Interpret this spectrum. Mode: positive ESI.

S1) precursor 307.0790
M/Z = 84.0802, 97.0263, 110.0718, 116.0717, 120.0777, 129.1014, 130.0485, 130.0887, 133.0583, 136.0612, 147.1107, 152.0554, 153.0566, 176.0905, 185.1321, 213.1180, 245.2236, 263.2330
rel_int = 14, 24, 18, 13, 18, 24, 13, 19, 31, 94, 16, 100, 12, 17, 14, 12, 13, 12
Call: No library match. No confident formula. By mass alone: 84.0802 C5H10N+. Elutes at 1.7 min.

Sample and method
Organism: Mus musculus
Acquired on: maXis
Treatment: high-fat diet
Genotype: wild type
Strain: C57Bl/6
Health: NASH, obesity
Antibiotics: none
Time: 6 months
Extract: ethanol-water (9:1)
Material: feces
Method: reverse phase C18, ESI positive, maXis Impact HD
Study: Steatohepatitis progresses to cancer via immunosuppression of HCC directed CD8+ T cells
